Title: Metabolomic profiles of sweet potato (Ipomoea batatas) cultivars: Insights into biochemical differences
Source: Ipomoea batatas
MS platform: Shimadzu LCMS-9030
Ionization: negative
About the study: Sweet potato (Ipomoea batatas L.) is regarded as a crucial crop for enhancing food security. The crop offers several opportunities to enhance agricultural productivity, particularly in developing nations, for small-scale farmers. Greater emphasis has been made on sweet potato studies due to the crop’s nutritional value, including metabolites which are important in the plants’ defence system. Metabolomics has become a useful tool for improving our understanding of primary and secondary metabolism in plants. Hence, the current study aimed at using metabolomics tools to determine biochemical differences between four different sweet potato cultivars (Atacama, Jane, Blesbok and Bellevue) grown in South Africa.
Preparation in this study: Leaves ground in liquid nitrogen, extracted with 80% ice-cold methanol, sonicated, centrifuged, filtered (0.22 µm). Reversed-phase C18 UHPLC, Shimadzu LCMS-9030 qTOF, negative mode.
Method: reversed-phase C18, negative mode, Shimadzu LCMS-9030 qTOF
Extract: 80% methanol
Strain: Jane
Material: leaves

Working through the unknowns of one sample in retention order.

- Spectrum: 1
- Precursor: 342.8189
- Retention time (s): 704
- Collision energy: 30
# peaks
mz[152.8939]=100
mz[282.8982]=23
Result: Reads as inorganic or metal-containing ion. This scan alone may not settle the call. Estimated probability 0.78.

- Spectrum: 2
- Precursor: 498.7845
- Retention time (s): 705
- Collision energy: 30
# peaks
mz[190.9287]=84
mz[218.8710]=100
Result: Reads as inorganic or metal-containing ion. This scan alone may not settle the call. Estimated probability 0.78.

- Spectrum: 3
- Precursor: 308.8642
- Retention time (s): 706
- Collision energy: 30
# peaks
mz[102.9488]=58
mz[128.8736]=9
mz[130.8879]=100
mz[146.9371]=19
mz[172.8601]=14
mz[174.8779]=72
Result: Reads as inorganic or metal-containing ion. Estimated probability 0.80.

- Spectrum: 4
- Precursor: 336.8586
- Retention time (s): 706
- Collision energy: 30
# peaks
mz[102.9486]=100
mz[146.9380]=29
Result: Reads as inorganic or metal-containing ion. Estimated probability 0.80.

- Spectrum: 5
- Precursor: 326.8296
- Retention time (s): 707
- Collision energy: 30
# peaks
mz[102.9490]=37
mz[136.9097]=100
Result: Reads as inorganic or metal-containing ion. This scan alone may not settle the call. Estimated probability 0.78.

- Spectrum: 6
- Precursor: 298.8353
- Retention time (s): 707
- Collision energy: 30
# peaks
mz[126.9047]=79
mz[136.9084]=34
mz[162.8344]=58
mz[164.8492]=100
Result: Reads as inorganic or metal-containing ion. Estimated probability 0.80.

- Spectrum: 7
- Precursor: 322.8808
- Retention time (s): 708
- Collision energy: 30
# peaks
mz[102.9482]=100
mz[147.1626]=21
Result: Reads as inorganic or metal-containing ion. This scan alone may not settle the call. Estimated probability 0.78.

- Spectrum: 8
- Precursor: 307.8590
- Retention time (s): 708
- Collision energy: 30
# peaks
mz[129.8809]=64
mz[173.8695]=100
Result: Reads as inorganic or metal-containing ion. This scan alone may not settle the call. Estimated probability 0.78.

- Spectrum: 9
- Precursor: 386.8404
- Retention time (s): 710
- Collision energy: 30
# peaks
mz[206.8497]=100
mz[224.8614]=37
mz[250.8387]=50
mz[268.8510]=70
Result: Reads as inorganic or metal-containing ion. Estimated probability 0.80.

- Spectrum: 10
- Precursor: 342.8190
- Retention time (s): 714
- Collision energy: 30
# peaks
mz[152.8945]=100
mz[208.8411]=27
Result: Reads as inorganic or metal-containing ion. This scan alone may not settle the call. Estimated probability 0.78.

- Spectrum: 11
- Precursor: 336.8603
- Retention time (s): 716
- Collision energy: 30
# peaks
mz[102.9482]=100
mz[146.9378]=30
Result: Reads as inorganic or metal-containing ion. Estimated probability 0.80.

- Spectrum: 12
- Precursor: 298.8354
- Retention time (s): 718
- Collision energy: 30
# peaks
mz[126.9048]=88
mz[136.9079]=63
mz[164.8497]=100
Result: Reads as inorganic or metal-containing ion. Estimated probability 0.80.

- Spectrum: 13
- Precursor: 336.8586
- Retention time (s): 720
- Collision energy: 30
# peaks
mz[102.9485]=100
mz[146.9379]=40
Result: Reads as inorganic or metal-containing ion. Estimated probability 0.80.

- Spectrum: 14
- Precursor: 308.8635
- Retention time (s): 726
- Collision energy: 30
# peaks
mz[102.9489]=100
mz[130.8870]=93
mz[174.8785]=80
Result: Reads as inorganic or metal-containing ion. Estimated probability 0.80.

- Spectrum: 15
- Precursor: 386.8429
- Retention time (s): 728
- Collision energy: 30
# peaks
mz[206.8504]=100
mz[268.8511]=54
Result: Reads as inorganic or metal-containing ion. This scan alone may not settle the call. Estimated probability 0.74.

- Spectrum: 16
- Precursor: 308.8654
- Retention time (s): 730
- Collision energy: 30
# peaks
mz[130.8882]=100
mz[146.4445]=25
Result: Reads as inorganic or metal-containing ion. This scan alone may not settle the call. Estimated probability 0.77.
